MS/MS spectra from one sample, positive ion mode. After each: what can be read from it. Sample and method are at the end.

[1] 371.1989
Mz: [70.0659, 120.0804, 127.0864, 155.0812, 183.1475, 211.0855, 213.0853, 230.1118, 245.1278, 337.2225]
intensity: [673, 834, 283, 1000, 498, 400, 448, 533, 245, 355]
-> Small ions: 155.0812 C7H11N2O2+, 127.0864 C6H11N2O+, 120.0804 C8H10N+. Commonly read as 120.0804 (phenylalanine immonium), though other structures fit. Observed at 3.0 min.

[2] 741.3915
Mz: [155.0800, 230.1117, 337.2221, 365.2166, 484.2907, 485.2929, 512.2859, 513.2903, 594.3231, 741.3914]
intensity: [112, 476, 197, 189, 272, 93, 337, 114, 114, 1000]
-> [M+H]+ of C36H52N8O9; a weak lead is CCC(C)C(NC(=O)C1CCCN1C(=O)CNC(=O)C1CCCN1C(=O)C(N)Cc1ccccc1)C(=O)N1CCCC1C(=O)NC(CC(N)=O)C(=O)O or something close to it. Confidence 0.55. Observed at 3.0 min.
Assigned peaks: 594.3231 C27H44N7O8+ | 741.3914 C36H53N8O9+ precursor
Chance of each structure for C36H52N8O9 [M+H]+: 0.55 CCC(C)C(NC(=O)C1CCCN1C(=O)CNC(=O)C1CCCN1C(=O)C(N)Cc1ccccc1)C(=O)N1CCCC1C(=O)NC(CC(N)=O)C(=O)O | 0.03 CC(C)CC(NC(=O)C1CCCN1C(=O)CNC(=O)C1CCCN1C(=O)C(N)Cc1ccccc1)C(=O)N1CCCC1C(=O)NC(CC(N)=O)C(=O)O (in silico) | 0.42 none of these

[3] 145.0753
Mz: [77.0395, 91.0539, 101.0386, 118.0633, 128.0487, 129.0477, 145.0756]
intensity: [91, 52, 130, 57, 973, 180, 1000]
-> [M+H]+ of C9H8N2; best candidate, uncertain: 4-Aminoquinoline, Nc1ccnc2ccccc12. Class: Quinolines and derivatives. Confidence 0.59. Observed at 3.1 min.
Assigned peaks: 91.0539 C7H7+ | 101.0386 C8H5+ | 128.0487 C9H6N+ | 145.0756 C9H9N2+ precursor
Chance of each structure for C9H8N2 [M+H]+: 0.59 4-Aminoquinoline, Nc1ccnc2ccccc12 | 0.15 2-aminoquinoline, Nc1ccc2ccccc2n1 | 0.26 none of these

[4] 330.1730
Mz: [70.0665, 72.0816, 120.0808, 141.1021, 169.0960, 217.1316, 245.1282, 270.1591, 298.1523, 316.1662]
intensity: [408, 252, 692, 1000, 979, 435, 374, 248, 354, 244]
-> Small ions: 141.1021 C7H13N2O+, 120.0808 C8H10N+. Commonly read as 120.0808 (phenylalanine immonium), though other structures fit. Observed at 3.2 min.

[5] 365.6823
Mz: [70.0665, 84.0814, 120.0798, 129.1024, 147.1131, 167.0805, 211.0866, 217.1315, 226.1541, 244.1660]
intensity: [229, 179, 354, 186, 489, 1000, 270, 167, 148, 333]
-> Small ions: 129.1024 C6H13N2O+, 120.0798 C8H10N+. Commonly read as 120.0798 (phenylalanine immonium), though other structures fit. Observed at 3.2 min.

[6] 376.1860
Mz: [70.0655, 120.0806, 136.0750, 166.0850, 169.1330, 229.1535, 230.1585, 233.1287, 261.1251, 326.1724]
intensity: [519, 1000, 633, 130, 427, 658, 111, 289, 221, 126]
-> Best ion formula, uncertain: C19H26N3O5+. This ion alone may not settle the call. Confidence 0.51. Observed at 3.3 min.
Assigned peaks: 70.0655 C4H8N+ | 120.0806 C8H10N+ | 136.0750 C8H10NO+ | 166.0850 C9H12NO2+ | 169.1330 C9H17N2O+ | 229.1535 C11H21N2O3+ | 233.1287 C13H17N2O2+ | 261.1251 C17H15N3+•

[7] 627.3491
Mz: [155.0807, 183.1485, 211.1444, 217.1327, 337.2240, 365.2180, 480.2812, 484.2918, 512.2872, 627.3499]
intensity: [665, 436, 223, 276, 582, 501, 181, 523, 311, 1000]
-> C32H47N6O7+; most likely C32H46N6O7 as [M+H]+. No structure assigned. Class: Polypeptides. Confidence 0.84. Observed at 3.3 min.
Assigned peaks: 155.0807 C7H11N2O2+ | 183.1485 C10H19N2O+ | 211.1444 C11H19N2O2+ | 217.1327 C13H17N2O+ | 365.2180 C18H29N4O4+ | 480.2812 C23H38N5O6+ | 627.3499 C32H47N6O7+ precursor
Chance of each structure for C32H46N6O7 [M+H]+: 0.07 CCC(C)C(NC(=O)C1CCCN1C(=O)CNC(=O)C1CCCN1C(=O)C(N)Cc1ccccc1)C(=O)N1CCCC1C(=O)O (in silico) | 0.05 CC(C)CC(NC(=O)C1CCCN1C(=O)CNC(=O)C1CCCN1C(=O)C(N)Cc1ccccc1)C(=O)N1CCCC1C(=O)O (in silico) | 0.88 none of these

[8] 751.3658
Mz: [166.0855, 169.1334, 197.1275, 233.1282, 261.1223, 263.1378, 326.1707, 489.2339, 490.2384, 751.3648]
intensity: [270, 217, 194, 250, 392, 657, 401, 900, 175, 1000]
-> [M+H]+ of C38H50N6O10; probably CC(C)C(NC(=O)C1CCCN1C(=O)C(N)Cc1ccc(O)cc1)C(=O)NC(CCC(=O)O)C(=O)N1CCCC1C(=O)NC(Cc1ccccc1)C(=O)O or a near isomer. Confidence 0.78. Observed at 3.3 min.
Assigned peaks: 166.0855 C9H12NO2+ | 169.1334 C9H17N2O+ | 197.1275 C10H17N2O2+ | 233.1282 C13H17N2O2+ | 261.1223 C14H17N2O3+ | 263.1378 C14H19N2O3+ | 326.1707 C15H24N3O5+ | 489.2339 C24H33N4O7+ | 751.3648 C38H51N6O10+ precursor
Chance of each structure for C38H50N6O10 [M+H]+: 0.78 CC(C)C(NC(=O)C1CCCN1C(=O)C(N)Cc1ccc(O)cc1)C(=O)NC(CCC(=O)O)C(=O)N1CCCC1C(=O)NC(Cc1ccccc1)C(=O)O | 0.22 none of these

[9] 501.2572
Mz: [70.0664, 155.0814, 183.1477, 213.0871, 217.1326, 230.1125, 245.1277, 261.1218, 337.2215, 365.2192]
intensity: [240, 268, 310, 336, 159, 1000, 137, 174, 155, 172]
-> No annotation. Observed at 3.4 min.

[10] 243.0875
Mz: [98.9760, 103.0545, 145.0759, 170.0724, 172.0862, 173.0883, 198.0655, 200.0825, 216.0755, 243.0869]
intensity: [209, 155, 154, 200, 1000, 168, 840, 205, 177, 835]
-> Likely lumichrome, Cc1cc2nc3[nH]c(=O)[nH]c(=O)c3nc2cc1C (C12H10N4O2, [M+H]+). Confidence 0.89. Observed at 3.4 min.
Assigned peaks: 103.0545 C8H7+ | 145.0759 C9H9N2+ | 172.0862 C10H10N3+ | 198.0655 C11H8N3O+ | 216.0755 C11H10N3O2+ | 243.0869 C12H11N4O2+ precursor
Chance of each structure for C12H10N4O2 [M+H]+: 0.89 lumichrome, Cc1cc2nc3[nH]c(=O)[nH]c(=O)c3nc2cc1C | 0.11 none of these

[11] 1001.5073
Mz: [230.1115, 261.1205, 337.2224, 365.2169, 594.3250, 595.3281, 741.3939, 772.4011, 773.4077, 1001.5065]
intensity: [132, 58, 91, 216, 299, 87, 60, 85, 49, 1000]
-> [M+H]+ of C50H68N10O12; a weak lead is CCC(C)C(NC(=O)C1CCCN1C(=O)CNC(=O)C1CCCN1C(=O)C(Cc1ccccc1)NC(=O)C1CCCN1C(=O)C(N)Cc1ccc(O)cc1)C(=O)N1CCCC1C(=O)NC(CC(N)=O)C(=O)O or something close to it. Confidence 0.51. Observed at 3.5 min.
Assigned peaks: 230.1115 C7H14N6O3+• | 261.1205 C10H13N8O+ | 1001.5065 C50H69N10O12+ precursor
Chance of each structure for C50H68N10O12 [M+H]+: 0.26 CCC(C)C(NC(=O)C1CCCN1C(=O)CNC(=O)C1CCCN1C(=O)C(Cc1ccccc1)NC(=O)C1CCCN1C(=O)C(N)Cc1ccc(O)cc1)C(=O)N1CCCC1C(=O)NC(CC(N)=O)C(=O)O | 0.74 none of these

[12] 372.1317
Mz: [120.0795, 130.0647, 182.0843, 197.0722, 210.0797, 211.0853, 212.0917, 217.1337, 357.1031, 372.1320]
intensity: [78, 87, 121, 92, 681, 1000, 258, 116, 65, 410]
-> [M+H]+ of C20H16F3N3O; best candidate, uncertain: O=C(Nc1cccc(C(F)(F)F)c1)c1ccccc1NCc1ccncc1. This scan alone may not settle the call. Confidence 0.63. Observed at 3.5 min.
Assigned peaks: 120.0795 C8H10N+ | 130.0647 C9H8N+ | 182.0843 C9H11FN2O+• | 211.0853 C13H11N2O+ | 372.1320 C20H17F3N3O+ precursor
Chance of each structure for C20H16F3N3O [M+H]+: 0.63 O=C(Nc1cccc(C(F)(F)F)c1)c1ccccc1NCc1ccncc1 | 0.37 none of these

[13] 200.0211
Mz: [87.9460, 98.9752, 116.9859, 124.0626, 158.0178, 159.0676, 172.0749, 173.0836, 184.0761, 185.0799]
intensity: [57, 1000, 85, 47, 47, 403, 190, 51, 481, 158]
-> Probably not a sample metabolite as such: calcium adduct ion, CaC6H10NO4+. Confidence 0.62. Observed at 3.6 min.

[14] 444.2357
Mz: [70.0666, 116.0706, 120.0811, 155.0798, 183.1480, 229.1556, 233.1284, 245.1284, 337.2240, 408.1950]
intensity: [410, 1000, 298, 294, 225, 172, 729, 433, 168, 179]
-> Best ion formula, uncertain: C25H34NO6+. Observed at 3.6 min.

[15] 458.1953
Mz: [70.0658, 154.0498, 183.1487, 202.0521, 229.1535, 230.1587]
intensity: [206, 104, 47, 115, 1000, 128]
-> C20H32N3O7S+; most likely C20H31N3O7S as [M+H]+. No structure assigned. This scan alone may not settle the call. Confidence 0.84. Observed at 3.6 min.
Assigned peaks: 70.0658 C4H8N+ | 154.0498 C7H8NO3+ | 183.1487 C10H19N2O+ | 202.0521 C8H12NO3S+ | 229.1535 C11H21N2O3+

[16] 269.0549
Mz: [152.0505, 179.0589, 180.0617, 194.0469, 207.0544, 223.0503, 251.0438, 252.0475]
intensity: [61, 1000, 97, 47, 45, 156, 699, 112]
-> Likely Phenazine-1,6-dicarboxylic acid, O=C(O)c1cccc2nc3c(C(=O)O)cccc3nc12 (C14H8N2O4, [M+H]+). Confidence 0.78. Observed at 3.7 min.
Assigned peaks: 179.0589 C12H7N2+ | 207.0544 C13H7N2O+ | 223.0503 C13H7N2O2+
Chance of each structure for C14H8N2O4 [M+H]+: 0.78 Phenazine-1,6-dicarboxylic acid, O=C(O)c1cccc2nc3c(C(=O)O)cccc3nc12 | 0.22 none of these

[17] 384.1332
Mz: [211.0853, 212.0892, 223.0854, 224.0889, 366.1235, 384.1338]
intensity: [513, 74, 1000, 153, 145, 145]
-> Best ion formula, uncertain: C23H18N3O3+. This scan alone may not settle the call. Confidence 0.71. Observed at 3.8 min.
Assigned peaks: 211.0853 C13H11N2O+ | 223.0854 C14H11N2O+ | 366.1235 C23H16N3O2+ | 384.1338 C23H18N3O3+ precursor

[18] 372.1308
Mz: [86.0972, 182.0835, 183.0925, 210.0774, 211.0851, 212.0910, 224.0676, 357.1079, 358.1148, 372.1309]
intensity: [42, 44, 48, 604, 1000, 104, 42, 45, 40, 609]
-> [M+H]+ of C20H16F3N3O; best candidate, uncertain: O=C(Nc1cccc(C(F)(F)F)c1)c1ccccc1NCc1ccncc1. This scan alone may not settle the call. Confidence 0.62. Observed at 3.8 min.
Assigned peaks: 183.0925 C9H12FN2O+ | 210.0774 C13H10N2O+• | 211.0851 C13H11N2O+ | 224.0676 C12H9F3N+ | 358.1148 C19H15F3N3O+ | 372.1309 C20H17F3N3O+ precursor
Chance of each structure for C20H16F3N3O [M+H]+: 0.62 O=C(Nc1cccc(C(F)(F)F)c1)c1ccccc1NCc1ccncc1 | 0.38 none of these

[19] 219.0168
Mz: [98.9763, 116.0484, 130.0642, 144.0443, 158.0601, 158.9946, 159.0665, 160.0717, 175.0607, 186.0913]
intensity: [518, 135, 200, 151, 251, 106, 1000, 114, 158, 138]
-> Likely inorganic or metal-containing ion. This scan alone may not settle the call. Confidence 0.78. Observed at 3.8 min.

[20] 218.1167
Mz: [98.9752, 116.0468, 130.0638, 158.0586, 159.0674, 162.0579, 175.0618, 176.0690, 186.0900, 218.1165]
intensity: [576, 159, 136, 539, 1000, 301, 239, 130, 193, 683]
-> C13H16NO2+; most likely C13H15NO2 as [M+H]+. No structure assigned. This scan alone may not settle the call. Confidence 0.91. Observed at 3.9 min.
Assigned peaks: 130.0638 C9H8N+ | 158.0586 C10H8NO+ | 159.0674 C10H9NO+• | 175.0618 C10H9NO2+• | 186.0900 C12H12NO+ | 218.1165 C13H16NO2+ precursor
Chance of each structure for C13H15NO2 [M+H]+: 0.13 2-butyl-1-hydroxyquinolin-4-one, CCCCc1cc(=O)c2ccccc2n1O | 0.05 CC(C)Cc1cc(=O)c2ccccc2n1O (in silico) | 0.82 none of these

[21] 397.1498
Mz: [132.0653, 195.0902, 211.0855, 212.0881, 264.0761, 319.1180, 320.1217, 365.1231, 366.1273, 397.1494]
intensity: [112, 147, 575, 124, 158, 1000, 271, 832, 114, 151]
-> Mass differences fit CH4O to 365.1231. Small ions: 132.0653 C5H10NO3+. Observed at 3.9 min.

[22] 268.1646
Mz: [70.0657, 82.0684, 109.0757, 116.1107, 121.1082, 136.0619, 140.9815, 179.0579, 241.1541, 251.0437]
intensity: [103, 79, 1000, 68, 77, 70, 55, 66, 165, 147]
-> C13H22N3O3+; most likely C13H21N3O3 as [M+H]+. No structure assigned. Confidence 0.70. Observed at 3.9 min.
Assigned peaks: 70.0657 C4H8N+ | 109.0757 C6H9N2+ | 241.1541 C12H21N2O3+

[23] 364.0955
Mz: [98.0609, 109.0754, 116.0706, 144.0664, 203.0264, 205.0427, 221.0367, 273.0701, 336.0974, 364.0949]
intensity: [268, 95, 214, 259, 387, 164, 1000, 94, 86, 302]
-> Best ion formula, uncertain: C16H18N3O5S+. Confidence 0.57. Observed at 4.0 min.
Assigned peaks: 109.0754 C6H9N2+ | 116.0706 C5H10NO2+ | 203.0264 C10H7N2OS+ | 205.0427 C10H9N2OS+ | 221.0367 C10H9N2O2S+ | 364.0949 C16H18N3O5S+ precursor

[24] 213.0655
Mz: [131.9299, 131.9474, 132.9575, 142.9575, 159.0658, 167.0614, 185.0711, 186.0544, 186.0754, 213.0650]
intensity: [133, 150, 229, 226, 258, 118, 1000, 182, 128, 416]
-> C12H9N2O2+; most likely C12H8N2O2 as [M+H]+. No structure assigned. Observed at 4.2 min.

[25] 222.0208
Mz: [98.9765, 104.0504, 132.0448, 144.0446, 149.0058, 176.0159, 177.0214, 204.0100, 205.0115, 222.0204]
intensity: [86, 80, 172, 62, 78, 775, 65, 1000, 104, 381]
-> C10H8NO3S+; most likely C10H7NO3S as [M+H]+. No structure assigned. This scan alone may not settle the call. Confidence 0.77. Observed at 4.2 min.
Assigned peaks: 132.0448 C8H6NO+ | 144.0446 C9H6NO+ | 149.0058 C8H5OS+ | 176.0159 C9H6NOS+ | 204.0100 C10H6NO2S+ | 222.0204 C10H8NO3S+ precursor
Chance of each structure for C10H7NO3S [M+H]+: 0.14 Aeruginoic acid, O=C(O)c1csc(-c2ccccc2O)n1 | 0.86 none of these

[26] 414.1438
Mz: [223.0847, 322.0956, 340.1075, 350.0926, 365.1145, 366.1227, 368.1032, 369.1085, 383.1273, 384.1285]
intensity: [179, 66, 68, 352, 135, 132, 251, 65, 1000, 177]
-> Mass differences fit C2H6O to 368.1032. Candidate ion formulas, none certain: C21H21FN3O5+ (score 0.39, explains 83%). Observed at 4.2 min.

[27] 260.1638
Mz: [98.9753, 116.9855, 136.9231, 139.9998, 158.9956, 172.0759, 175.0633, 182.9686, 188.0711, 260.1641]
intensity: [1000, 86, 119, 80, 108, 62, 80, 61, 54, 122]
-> Probably not a sample metabolite as such: calcium adduct ion, CaC10H26N3O2+. Confidence 0.60. Observed at 4.2 min.

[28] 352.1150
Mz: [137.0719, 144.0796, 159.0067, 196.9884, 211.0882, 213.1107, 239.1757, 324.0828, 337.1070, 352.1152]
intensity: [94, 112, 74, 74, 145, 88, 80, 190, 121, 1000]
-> Best ion formula, uncertain: C18H19NNaO5+. This scan alone may not settle the call. Observed at 4.2 min.

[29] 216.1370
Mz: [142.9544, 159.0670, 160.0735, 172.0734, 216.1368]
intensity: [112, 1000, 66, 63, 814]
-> [M+H]+ of C14H17NO; best candidate, uncertain: Pseudane V, CCCCCc1cc(=O)c2ccccc2[nH]1. This scan alone may not settle the call. Confidence 0.55. Observed at 4.4 min.
Assigned peaks: 159.0670 C10H9NO+• | 216.1368 C14H18NO+ precursor
Chance of each structure for C14H17NO [M+H]+: 0.55 Pseudane V, CCCCCc1cc(=O)c2ccccc2[nH]1 | 0.07 2-isopentylquinoline-4-one, CC(C)CCc1cc(=O)c2ccccc2[nH]1 | 0.38 none of these

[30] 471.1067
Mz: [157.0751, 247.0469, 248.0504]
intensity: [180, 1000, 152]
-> Best ion formula, uncertain: C26H16N4NaO4+. Confidence 0.55. Observed at 4.4 min.
Assigned peaks: 157.0751 C10H9N2+ | 247.0469 C13H8N2NaO2+

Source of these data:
Species: Pseudomonas aeruginosa
Acquired on: impact
Medium: LB
Time: 72 h
Setting: static 24-well plate, 37 C
Strain: PAO1
Title: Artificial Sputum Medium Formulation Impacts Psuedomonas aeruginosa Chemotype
Keywords: artificial sputum medium, ASM, Biofilm
